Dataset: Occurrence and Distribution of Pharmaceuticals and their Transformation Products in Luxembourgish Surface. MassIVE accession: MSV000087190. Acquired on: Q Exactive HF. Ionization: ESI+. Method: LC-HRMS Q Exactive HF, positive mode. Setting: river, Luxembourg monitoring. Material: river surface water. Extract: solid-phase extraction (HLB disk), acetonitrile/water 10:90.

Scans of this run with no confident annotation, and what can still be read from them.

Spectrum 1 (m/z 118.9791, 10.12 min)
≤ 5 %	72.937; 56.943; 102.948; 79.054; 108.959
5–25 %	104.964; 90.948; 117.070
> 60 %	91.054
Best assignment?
Unassigned.

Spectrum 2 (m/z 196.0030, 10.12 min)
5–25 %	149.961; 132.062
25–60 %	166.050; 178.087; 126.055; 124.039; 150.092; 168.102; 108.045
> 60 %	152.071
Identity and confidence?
Likely iron adduct ion: FeC4H12O5+. A better scan would help confirm this.

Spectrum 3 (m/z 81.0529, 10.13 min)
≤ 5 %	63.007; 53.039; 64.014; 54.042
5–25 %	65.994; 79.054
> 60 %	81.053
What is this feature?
Best ion formula, uncertain: C5H6N+. The selected precursor is its M+1 isotope peak.

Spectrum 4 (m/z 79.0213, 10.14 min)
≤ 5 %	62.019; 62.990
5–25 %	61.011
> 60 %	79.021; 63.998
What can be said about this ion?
Best structure, with high confidence: Dimethyl sulfoxide, C[S+](C)[O-] (C2H6OS, [M+H]+).
Assigned peaks: 79.021 C2H7OS+ (precursor); 61.011 C2H5S+ (loss of H2O)
Possible structures for C2H6OS [M+H]+ (probability): Dimethyl sulfoxide, C[S+](C)[O-]: 90%; not listed: 10%

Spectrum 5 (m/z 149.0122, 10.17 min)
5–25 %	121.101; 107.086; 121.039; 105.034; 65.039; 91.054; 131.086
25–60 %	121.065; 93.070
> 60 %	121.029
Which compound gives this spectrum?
Unknown.

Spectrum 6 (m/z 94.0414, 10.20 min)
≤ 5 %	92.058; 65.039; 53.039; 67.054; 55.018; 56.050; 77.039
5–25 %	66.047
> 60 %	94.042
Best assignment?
Losses from the precursor: CO to 66.047. Small ions: 65.039 C5H5+, 53.039 C4H5+.

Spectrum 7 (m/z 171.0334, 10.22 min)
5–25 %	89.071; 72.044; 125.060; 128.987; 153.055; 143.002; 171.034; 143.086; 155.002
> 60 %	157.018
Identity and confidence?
Likely calcium adduct ion: CaC7H10NNa+.

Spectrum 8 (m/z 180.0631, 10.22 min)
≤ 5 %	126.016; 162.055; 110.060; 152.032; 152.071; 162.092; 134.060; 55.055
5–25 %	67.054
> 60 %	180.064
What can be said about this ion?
Best ion formula, uncertain: C7H9F3NO+.
Assigned peaks: 180.064 C7H9F3NO+ (precursor); 152.032 C5H5F3NO+ (loss of C2H4); 126.016 C3H3F3NO+ (loss of C4H6); 110.060 C6H8NO+ (loss of CHF3); 67.054 C5H7+; 55.055 C4H7+
Possible structures for C7H8F3NO [M+H]+ (probability): O=C(N1C=CCCC1)C(F)(F)F (in silico): 13%; not listed: 87%
